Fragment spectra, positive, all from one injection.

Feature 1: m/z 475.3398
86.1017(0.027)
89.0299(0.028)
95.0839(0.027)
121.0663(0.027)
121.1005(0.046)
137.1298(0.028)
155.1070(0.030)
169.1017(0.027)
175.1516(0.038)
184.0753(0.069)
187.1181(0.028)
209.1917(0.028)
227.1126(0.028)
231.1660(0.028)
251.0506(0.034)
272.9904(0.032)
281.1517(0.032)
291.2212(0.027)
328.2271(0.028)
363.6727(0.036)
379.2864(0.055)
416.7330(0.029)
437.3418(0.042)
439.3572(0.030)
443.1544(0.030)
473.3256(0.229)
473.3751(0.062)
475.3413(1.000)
Low-mass fragments fit 169.1017 C13H13+, 155.1070 C9H15O2+, 121.1005 C9H13+. No confident formula. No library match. Observed at 586 s.

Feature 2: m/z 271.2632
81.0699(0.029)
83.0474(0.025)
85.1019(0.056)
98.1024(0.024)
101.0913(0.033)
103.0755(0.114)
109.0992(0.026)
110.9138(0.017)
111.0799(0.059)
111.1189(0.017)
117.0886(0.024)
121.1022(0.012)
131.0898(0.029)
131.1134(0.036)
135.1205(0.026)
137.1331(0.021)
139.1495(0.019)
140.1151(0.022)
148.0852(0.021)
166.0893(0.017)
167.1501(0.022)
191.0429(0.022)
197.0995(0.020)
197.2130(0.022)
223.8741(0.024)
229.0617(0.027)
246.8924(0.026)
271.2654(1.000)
Low-mass fragments fit 103.0755 C5H11O2+. No confident formula. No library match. Observed at 721 s.

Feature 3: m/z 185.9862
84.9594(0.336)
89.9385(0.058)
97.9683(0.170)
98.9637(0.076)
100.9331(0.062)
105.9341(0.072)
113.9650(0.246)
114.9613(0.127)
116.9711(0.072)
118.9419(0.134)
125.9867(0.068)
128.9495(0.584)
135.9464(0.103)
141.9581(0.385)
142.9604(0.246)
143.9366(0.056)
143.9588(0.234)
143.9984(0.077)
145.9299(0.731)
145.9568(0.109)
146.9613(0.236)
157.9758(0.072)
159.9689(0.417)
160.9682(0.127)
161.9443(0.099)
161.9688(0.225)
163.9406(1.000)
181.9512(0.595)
Reads as inorganic or metal-containing ion. (p = 0.80). Observed at 898 s.

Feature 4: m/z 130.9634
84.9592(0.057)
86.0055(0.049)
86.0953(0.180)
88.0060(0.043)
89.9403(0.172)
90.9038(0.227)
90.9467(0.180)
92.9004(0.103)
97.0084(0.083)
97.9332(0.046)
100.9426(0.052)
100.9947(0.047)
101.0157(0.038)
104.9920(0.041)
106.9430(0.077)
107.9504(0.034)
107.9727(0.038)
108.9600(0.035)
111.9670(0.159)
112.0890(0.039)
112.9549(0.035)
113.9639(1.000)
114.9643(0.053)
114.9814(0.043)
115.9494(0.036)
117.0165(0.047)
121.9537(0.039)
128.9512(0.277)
Reads as inorganic or metal-containing ion. (p = 0.65). Observed at 900 s.

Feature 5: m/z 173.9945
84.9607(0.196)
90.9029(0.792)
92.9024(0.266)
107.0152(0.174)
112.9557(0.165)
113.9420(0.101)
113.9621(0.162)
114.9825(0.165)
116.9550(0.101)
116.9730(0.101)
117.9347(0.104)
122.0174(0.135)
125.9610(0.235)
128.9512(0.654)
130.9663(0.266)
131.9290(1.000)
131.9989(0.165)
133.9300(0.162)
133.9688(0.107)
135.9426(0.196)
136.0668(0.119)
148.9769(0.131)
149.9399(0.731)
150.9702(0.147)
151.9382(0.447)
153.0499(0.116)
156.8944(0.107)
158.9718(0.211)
Reads as inorganic or metal-containing ion. (p = 0.65). Observed at 900 s.

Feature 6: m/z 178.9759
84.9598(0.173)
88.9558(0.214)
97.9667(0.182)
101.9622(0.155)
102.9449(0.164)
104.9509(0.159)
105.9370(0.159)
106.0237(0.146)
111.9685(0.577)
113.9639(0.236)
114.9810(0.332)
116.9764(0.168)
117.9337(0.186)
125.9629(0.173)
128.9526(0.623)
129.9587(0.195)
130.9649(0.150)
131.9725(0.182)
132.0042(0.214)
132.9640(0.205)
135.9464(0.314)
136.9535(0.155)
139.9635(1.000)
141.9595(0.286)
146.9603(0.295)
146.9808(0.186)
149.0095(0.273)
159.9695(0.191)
Reads as inorganic or metal-containing ion. (p = 0.65). Observed at 901 s.

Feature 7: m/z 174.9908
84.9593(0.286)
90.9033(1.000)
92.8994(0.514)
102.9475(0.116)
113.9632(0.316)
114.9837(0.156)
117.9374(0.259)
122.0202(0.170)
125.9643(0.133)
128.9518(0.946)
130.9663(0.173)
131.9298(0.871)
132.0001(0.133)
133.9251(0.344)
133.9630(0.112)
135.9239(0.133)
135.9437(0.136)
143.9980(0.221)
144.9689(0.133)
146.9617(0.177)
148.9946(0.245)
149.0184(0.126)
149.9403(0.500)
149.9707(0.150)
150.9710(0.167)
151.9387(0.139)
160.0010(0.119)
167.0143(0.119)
Reads as inorganic or metal-containing ion. (p = 0.65). Observed at 901 s.

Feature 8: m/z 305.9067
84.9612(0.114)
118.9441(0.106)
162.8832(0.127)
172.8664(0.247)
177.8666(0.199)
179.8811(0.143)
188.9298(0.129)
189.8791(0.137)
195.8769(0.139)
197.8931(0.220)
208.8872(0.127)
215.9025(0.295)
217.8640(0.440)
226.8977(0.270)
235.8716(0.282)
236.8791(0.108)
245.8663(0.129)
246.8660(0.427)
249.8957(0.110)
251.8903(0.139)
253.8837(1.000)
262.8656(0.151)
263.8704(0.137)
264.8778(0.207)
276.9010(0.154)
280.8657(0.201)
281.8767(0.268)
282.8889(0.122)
Reads as inorganic or metal-containing ion. (p = 0.65). Observed at 902 s.

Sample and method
Source: Homo sapiens
Mass spectrometer: maXis 4G
Study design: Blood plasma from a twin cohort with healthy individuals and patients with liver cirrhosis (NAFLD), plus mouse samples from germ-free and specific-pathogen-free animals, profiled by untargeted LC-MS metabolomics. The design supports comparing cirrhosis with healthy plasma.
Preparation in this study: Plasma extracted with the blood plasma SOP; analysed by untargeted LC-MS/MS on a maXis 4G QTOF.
Clinical group: healthy
Material: blood plasma
Dataset: Nobel twin study blood plasma
Keywords: blood, serum, twins, NAFLD, Cirrhosis
Accession: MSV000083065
